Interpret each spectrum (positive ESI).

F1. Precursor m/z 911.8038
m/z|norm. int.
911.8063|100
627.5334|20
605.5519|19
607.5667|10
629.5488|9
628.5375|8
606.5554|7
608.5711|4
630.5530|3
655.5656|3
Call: Likely formula C57H108O6 ([M+Na]+, ion C57H108NaO6+). Likely class: Glycerolipids. Observed at 29.5 min.
Peak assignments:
911.8063 C57H108NaO6+ precursor
655.5656 C41H76NaO4+
627.5334 C39H72NaO4+
605.5519 C39H73O4+

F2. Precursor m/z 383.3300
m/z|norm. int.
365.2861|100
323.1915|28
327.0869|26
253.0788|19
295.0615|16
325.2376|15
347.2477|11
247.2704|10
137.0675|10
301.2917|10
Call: Ion formula probably C27H43O+. A better scan would help confirm this. Observed at 30.1 min.

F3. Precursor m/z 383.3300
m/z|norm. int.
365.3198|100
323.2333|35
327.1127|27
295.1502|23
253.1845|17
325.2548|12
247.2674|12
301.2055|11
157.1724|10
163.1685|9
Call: Ion formula probably C27H43O+. Observed at 30.6 min.

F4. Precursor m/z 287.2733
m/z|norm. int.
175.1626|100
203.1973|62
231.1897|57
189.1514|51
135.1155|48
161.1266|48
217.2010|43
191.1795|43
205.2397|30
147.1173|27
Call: Composition C21H35+; not identified further. A better scan would help confirm this. Much of the strong signal is not assigned to this ion. Observed at 29.4 min.

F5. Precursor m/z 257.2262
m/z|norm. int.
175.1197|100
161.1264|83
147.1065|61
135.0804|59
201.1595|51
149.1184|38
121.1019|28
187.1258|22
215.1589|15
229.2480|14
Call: By mass alone: 121.1019 C9H13+. Observed at 29.4 min.

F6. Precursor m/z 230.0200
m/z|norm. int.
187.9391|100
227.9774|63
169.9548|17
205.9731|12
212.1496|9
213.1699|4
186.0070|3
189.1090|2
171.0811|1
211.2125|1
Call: Reads as inorganic or metal-containing ion. A better scan would help confirm this. Observed at 30.2 min.

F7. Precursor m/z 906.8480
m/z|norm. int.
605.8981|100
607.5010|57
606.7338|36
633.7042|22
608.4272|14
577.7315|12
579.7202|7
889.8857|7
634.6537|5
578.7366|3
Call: Ion formula probably C57H112NO6+. Much of the strong signal is not assigned to this ion. Observed at 29.5 min.

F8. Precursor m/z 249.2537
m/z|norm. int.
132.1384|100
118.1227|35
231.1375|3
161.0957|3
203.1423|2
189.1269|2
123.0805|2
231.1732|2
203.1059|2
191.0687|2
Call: By mass alone: 132.1384 C7H18NO+, 118.1227 C6H16NO+. Observed at 30.1 min.

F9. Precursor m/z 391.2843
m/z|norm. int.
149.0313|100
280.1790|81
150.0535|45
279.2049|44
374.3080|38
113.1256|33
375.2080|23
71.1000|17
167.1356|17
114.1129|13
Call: Ion formula probably C24H39O4+. A better scan would help confirm this. Much of the strong signal is not assigned to this ion. Observed at 30.1 min.

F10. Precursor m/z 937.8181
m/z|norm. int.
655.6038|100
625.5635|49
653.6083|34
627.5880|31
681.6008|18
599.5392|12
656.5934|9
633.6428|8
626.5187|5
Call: Likely formula C59H110O6 ([M+Na]+, ion C59H110NaO6+). Likely class: Glycerolipids. A better scan would help confirm this. Observed at 29.5 min.
Peak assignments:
653.6083 C41H81O5+

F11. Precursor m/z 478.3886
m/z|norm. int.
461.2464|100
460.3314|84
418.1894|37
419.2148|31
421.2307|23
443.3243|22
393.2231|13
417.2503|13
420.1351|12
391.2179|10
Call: Ion formula probably C29H52NO4+. A better scan would help confirm this. Observed at 30.0 min.

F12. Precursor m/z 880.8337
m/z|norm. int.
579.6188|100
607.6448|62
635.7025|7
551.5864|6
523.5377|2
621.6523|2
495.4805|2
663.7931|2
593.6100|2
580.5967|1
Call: Ion formula probably C55H110NO6+. Observed at 29.7 min.

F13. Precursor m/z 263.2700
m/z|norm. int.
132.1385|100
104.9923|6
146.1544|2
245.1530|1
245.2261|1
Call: Ion formula probably C14H35N2O2+. Observed at 30.3 min.
Peak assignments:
132.1385 C7H18NO+

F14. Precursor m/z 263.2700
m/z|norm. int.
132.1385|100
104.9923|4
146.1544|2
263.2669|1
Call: Ion formula probably C14H35N2O2+. Observed at 29.7 min.
Peak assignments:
263.2669 C14H35N2O2+ precursor
132.1385 C7H18NO+

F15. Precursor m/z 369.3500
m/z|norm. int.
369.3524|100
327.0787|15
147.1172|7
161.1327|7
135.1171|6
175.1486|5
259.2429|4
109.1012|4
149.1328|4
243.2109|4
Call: [M+H-H2O]+ of C27H46O; best candidate, uncertain: Cholesterol, CC(C)CCCC(C)C1CCC2C3CC=C4CC(O)CCC4(C)C3CCC12C. Likely class: Steroids and steroid derivatives. Observed at 30.0 min.
Chance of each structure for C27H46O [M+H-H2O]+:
Cholesterol, CC(C)CCCC(C)C1CCC2C3CC=C4CC(O)CCC4(C)C3CCC12C 0.59
not listed 0.41
Peak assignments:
369.3524 C27H45+ precursor
259.2429 C19H31+
243.2109 C18H27+
175.1486 C13H19+
161.1327 C12H17+
149.1328 C11H17+
147.1172 C11H15+
135.1171 C10H15+
109.1012 C8H13+

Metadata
Acquired on: LTQ Velos ETD
Method: LC-MS/MS lipidomics positive mode
Run type: pooled QC
Title: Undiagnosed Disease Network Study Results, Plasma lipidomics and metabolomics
